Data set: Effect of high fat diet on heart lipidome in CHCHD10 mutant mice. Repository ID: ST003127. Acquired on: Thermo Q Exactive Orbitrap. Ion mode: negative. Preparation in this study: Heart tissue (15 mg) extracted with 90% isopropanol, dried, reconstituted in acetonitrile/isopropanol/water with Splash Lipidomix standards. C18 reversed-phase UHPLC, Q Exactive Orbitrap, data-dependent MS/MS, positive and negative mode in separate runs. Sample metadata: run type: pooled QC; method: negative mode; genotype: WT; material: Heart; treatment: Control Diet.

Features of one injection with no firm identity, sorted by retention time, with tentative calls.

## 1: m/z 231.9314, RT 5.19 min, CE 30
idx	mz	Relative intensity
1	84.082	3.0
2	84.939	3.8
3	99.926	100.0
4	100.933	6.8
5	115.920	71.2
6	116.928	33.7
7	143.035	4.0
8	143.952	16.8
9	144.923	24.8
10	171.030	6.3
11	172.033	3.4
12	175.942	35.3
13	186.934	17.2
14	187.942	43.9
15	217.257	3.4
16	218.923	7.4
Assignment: Reads as inorganic or metal-containing ion.

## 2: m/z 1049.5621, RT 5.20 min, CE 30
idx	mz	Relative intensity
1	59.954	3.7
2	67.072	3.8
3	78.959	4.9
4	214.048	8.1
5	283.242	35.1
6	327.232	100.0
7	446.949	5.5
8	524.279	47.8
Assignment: Ion formula probably C54H87N2O14P2-.

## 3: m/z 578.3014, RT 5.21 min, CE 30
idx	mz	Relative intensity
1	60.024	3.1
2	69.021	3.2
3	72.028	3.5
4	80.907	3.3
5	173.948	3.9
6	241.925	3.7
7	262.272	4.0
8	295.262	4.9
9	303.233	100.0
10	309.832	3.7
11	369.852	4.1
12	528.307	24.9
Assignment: C28H50ClNO7P-; most likely C28H50NO7P as [M+Cl]-. No structure assigned. This scan alone may not settle the call.
Fragment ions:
- 303.233 = C20H31O2-

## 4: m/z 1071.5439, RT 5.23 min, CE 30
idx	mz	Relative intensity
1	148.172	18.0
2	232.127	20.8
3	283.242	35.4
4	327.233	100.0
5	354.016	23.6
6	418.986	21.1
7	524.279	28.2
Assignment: Ion formula probably C54H86N2NaO14P2-. This ion alone may not settle the call.

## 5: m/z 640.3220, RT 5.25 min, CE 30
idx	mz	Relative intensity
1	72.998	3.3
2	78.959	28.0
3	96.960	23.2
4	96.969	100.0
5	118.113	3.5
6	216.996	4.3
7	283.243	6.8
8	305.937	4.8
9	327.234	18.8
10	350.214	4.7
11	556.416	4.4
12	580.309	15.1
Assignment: Formula candidates: C27H51N3O12P- (70% of fragment height). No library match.

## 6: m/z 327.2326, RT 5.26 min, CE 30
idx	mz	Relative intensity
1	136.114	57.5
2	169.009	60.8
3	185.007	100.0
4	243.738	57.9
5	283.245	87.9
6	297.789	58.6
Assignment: The ion is C22H31O2-. Possibly formed in the source.

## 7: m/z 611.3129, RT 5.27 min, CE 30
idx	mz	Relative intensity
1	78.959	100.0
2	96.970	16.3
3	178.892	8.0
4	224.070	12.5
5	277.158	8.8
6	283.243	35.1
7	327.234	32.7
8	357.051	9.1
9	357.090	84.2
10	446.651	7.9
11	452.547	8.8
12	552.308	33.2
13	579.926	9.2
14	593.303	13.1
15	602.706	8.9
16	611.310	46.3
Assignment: Precursor loses H2O to 593.303. Formula candidates: C35H48O7P- (69% of fragment height). If right, neutral C35H49O7P, [M-H]-. Under C35H48O7P-: peaks explained: 593.303 C35H46O6P-, 357.090 C19H18O5P-, 327.234 C22H31O2-, 283.243 C21H31-, 277.158 C13H26O4P-, 96.970 H2O4P-, 78.959 O3P-. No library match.

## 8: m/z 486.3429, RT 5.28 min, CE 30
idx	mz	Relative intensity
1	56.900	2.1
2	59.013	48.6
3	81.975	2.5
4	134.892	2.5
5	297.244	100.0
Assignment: Ion formula probably C26H48NO7-.
Fragment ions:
- 297.244 = C18H33O3-
- 59.013 = C2H3O2-

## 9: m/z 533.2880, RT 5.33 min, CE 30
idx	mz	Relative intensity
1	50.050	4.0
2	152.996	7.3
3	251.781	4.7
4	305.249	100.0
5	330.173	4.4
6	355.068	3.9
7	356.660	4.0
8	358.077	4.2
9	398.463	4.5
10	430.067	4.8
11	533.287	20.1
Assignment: Probably LPG 20:3, C26H47O9P, as [M-H]-.
Fragment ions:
- 533.287 = precursor
- 305.249 = C20H33O2-
- 152.996 = C3H6O5P-

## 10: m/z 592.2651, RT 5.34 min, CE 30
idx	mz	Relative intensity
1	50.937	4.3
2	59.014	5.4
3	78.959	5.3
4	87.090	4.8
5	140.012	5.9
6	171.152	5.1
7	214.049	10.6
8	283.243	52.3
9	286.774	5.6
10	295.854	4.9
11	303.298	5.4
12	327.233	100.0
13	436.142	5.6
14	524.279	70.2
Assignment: Tentatively the lipid LPE 22:6 (C27H44NO7P, [M-H+HCOONa]-). This ion alone may not settle the call.
Fragment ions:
- 524.279 = C27H43NO7P- loss of CHNaO2
- 327.233 = C22H31O2-
- 283.243 = C21H31-
- 78.959 = O3P-
- 59.014 = C2H3O2-

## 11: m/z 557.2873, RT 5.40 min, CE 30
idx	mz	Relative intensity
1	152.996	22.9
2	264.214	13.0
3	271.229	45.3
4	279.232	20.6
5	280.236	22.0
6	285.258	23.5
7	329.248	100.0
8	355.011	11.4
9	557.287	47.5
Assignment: Tentatively the lipid LPG 22:5 (C28H47O9P, [M-H]-).
Fragment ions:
- 557.287 = precursor
- 329.248 = C22H33O2-
- 285.258 = C21H33-
- 279.232 = C18H31O2-
- 271.229 = C16H31O3-
- 152.996 = C3H6O5P-

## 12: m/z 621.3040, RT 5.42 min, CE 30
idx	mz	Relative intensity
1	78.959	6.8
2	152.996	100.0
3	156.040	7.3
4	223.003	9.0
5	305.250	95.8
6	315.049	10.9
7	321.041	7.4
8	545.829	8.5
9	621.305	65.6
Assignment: Tentatively the lipid LPI 20:3 (C29H51O12P, [M-H]-).
Fragment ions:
- 621.305 = precursor
- 315.049 = C9H16O10P-
- 152.996 = C3H6O5P-
- 78.959 = O3P-

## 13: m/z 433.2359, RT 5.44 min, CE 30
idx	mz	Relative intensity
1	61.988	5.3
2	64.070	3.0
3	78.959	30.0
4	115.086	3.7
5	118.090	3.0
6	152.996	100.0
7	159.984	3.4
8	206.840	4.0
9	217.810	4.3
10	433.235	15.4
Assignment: C21H38O7P-; most likely C21H39O7P as [M-H]-. No structure assigned. Class: Glycerophospholipids.
Fragment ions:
- 433.235 = precursor
- 152.996 = C3H6O5P-
- 78.959 = O3P-

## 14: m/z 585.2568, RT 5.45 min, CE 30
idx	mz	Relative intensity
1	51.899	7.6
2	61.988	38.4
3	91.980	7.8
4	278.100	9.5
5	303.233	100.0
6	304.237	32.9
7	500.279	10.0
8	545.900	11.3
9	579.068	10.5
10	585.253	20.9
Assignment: Formula candidates: C29H37N4O9- (62% of fragment height). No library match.

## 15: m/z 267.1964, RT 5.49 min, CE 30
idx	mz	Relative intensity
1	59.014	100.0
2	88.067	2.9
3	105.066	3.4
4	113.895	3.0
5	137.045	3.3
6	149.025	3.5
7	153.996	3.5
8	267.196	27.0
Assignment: C16H27O3-; most likely C16H28O3 as [M-H]-. No structure assigned.
Fragment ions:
- 267.196 = precursor
- 59.014 = C2H3O2-

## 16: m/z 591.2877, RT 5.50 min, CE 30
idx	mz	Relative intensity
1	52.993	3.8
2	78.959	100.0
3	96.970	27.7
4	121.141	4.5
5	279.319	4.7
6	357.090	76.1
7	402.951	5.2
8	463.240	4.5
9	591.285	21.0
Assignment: Formula candidates: C35H44O6P- (75% of fragment height). If right, neutral C35H45O6P, [M-H]-. Under C35H44O6P-: main product ions: 463.240 C29H36O3P-, 357.090 C19H18O5P-, 96.970 H2O4P-, 78.959 O3P-. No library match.
